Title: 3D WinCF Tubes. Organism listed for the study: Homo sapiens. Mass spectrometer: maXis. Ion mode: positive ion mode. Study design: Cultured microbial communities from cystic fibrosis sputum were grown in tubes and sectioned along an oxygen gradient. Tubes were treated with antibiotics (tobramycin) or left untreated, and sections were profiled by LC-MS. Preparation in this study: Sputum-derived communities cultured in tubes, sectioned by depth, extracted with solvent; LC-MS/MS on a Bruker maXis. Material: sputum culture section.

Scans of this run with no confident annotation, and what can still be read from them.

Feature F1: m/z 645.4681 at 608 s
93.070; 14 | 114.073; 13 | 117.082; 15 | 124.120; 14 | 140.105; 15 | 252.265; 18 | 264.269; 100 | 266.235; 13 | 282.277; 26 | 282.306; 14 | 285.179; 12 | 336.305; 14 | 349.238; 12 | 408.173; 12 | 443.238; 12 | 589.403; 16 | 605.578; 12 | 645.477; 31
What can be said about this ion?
Precursor loses C4H8 to 589.403. Low-mass fragments fit 93.070 C7H9+.

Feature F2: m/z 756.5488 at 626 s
86.094; 7 | 87.050; 9 | 105.071; 6 | 124.996; 10 | 126.097; 7 | 146.979; 21 | 151.948; 6 | 184.072; 100 [C5H15NO4P+] | 551.525; 7 | 570.802; 7 | 573.484; 11 [C37H65O4+] | 588.404; 7 [C31H59NO7P+] | 643.531; 7 [C41H71O5+] | 645.573; 7 | 697.471; 16 | 698.466; 10 | 699.475; 8 | 756.544; 15 [precursor]
Identity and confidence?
Likely formula C42H78NO8P ([M+H]+, ion C42H79NO8P+).

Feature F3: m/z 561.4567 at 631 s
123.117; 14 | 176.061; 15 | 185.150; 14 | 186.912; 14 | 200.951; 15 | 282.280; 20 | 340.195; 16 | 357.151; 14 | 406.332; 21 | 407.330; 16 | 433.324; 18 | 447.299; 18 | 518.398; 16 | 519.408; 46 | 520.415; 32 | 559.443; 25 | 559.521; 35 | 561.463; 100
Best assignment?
Precursor loses C3H6 to 519.408. Low-mass fragments fit 123.117 C9H15+.

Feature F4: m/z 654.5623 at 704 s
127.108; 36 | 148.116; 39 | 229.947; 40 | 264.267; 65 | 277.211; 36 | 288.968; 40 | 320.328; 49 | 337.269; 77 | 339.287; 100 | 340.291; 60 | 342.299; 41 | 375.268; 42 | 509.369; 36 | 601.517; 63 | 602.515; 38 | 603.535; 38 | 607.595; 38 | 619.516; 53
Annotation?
Best ion formula, uncertain: C39H76NO6+. This scan alone may not settle the call. Some main peaks are unassigned, so the spectrum may be mixed.

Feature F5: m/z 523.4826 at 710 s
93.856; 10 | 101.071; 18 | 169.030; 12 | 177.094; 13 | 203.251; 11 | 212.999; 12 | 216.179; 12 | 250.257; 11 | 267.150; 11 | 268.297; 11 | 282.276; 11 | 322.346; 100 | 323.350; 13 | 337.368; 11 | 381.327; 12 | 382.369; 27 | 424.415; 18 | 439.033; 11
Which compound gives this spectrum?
Low-mass fragments fit 101.071 C4H9N2O+. Ranked ion formulas (unconfirmed): C32H63N2O3+, score 0.50.
